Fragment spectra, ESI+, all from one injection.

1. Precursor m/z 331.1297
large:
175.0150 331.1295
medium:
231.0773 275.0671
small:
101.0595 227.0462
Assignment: Precursor loses C4H8 to 275.0671. Best ion formula, uncertain: C15H24O6P+. (p = 0.50). tR 577 s.
Structure candidates for C15H23O6P [M+H]+, most likely first: CCCCOP(=O)(OCC1(CO)COC1)Oc1ccccc1 (in silico), p=0.15; something else, p=0.85

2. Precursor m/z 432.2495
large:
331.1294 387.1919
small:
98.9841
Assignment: Precursor loses C2H7N to 387.1919. Ranked ion formulas (unconfirmed): C21H39NO6P+, score 0.46. tR 556 s.

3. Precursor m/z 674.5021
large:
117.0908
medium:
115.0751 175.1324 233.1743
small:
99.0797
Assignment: Likely PPG (11), CC(O)COC(C)COC(C)COC(C)COC(C)COC(C)COC(C)COC(C)COC(C)COC(C)COC(C)CO (C33H68O12, [M+NH4]+). (p = 0.70). tR 560 s.
Structure candidates for C33H68O12 [M+NH4]+, most likely first: PPG (11), CC(O)COC(C)COC(C)COC(C)COC(C)COC(C)COC(C)COC(C)COC(C)COC(C)COC(C)CO, p=0.70; something else, p=0.30

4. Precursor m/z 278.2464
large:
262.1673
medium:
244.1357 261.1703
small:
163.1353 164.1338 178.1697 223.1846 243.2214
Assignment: Ion formula C18H32NO+; adduct and structure open. This scan alone may not settle the call. Some main peaks are unassigned, so the spectrum may be mixed. tR 648 s.

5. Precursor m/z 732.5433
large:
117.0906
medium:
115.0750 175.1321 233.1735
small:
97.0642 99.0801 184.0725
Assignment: Likely PPG (12), CC(O)COC(C)COC(C)COC(C)COC(C)COC(C)COC(C)COC(C)COC(C)COC(C)COC(C)COC(C)CO (C36H74O13, [M+NH4]+). (p = 0.88). tR 627 s.
Structure candidates for C36H74O13 [M+NH4]+, most likely first: PPG (12), CC(O)COC(C)COC(C)COC(C)COC(C)COC(C)COC(C)COC(C)COC(C)COC(C)COC(C)COC(C)CO, p=0.88; something else, p=0.12

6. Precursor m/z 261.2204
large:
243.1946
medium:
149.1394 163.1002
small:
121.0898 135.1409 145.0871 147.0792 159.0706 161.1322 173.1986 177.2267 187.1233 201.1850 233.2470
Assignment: Ion formula C18H29O+; adduct and structure open. This scan alone may not settle the call. Some main peaks are unassigned, so the spectrum may be mixed. tR 595 s.

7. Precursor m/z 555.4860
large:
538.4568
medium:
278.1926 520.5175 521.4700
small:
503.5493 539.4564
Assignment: Best ion formula, uncertain: C36H63N2O2+. This scan alone may not settle the call. tR 623 s.

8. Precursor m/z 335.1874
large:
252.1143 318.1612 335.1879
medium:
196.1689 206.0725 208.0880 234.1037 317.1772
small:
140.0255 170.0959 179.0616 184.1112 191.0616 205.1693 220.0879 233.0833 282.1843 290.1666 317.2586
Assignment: Precursor loses NH3 to 318.1612, H2O to 317.1772. C19H28ClN2O+; most likely C19H27ClN2O as [M+H]+. No structure assigned. (p = 0.88). tR 580 s.

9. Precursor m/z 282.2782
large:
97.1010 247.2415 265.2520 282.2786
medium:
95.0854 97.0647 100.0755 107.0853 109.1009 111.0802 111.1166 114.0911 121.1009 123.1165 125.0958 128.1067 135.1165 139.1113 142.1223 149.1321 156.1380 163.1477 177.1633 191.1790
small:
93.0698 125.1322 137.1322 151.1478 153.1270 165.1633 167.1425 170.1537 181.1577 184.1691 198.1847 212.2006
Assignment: Precursor loses NH3 to 265.2520, H2O + NH3 to 247.2415. Fragment formulas: 265.2520 C18H33O+, 247.2415 C18H31+, 135.1165 C10H15+, 114.0911 C6H12NO+, 97.1010 C7H13+, 95.0854 C7H11+. A weak lead: FA 18:1 amide, C18H35NO, [M+H]+. (p = 0.53). tR 559 s.

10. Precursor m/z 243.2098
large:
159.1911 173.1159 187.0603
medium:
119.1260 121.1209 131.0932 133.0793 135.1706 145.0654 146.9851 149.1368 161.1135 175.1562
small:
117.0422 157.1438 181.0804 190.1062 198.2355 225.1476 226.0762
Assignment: Ion formula C18H27+; adduct and structure open. This scan alone may not settle the call. Some main peaks are unassigned, so the spectrum may be mixed. tR 565 s.

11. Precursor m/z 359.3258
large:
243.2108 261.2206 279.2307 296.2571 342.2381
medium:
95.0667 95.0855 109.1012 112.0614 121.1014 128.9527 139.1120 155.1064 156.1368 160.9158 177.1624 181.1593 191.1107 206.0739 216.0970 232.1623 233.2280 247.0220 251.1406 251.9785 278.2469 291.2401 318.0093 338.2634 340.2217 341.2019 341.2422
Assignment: Best ion formula, uncertain: C20H43N2O3+. This scan alone may not settle the call. tR 572 s.

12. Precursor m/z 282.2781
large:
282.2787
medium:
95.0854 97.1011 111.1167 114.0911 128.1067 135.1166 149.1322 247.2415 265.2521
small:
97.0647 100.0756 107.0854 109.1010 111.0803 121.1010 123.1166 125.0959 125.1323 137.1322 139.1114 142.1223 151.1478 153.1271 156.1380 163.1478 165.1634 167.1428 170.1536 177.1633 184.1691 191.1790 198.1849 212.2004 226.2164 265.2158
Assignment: Precursor loses NH3 to 265.2521, H2O + NH3 to 247.2415. A weak lead: FA 18:1 amide, C18H35NO, [M+H]+. (p = 0.50). tR 632 s.

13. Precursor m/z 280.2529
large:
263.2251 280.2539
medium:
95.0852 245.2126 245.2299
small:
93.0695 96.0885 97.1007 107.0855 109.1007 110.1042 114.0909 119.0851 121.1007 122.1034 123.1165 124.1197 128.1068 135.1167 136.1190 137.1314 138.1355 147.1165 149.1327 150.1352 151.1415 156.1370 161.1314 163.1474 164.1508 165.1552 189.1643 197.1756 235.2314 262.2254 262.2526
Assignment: No annotation. tR 641 s.

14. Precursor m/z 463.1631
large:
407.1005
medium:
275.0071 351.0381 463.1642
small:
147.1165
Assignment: Precursor loses C4H8 to 407.1005. tR 546 s.

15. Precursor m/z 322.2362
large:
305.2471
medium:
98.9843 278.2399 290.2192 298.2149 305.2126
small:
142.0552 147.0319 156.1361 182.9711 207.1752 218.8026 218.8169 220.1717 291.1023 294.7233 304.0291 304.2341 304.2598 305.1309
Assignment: Ion formula C19H32NO3+; adduct and structure open. This scan alone may not settle the call. tR 631 s.

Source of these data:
Source: Mus musculus
MS platform: LTQ Orbitrap Velos
Preparation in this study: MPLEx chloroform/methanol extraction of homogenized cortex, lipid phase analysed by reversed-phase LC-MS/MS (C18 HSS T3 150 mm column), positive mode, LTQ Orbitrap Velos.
Run details: method: LC-MS/MS lipidomics, positive mode, C18 150 mm; strain: C57BL/6J; material: brain cortex; time: 4 days; extract: MPLEx chloroform/methanol, lipid phase; treatment: West Nile virus E218A mutant
Title: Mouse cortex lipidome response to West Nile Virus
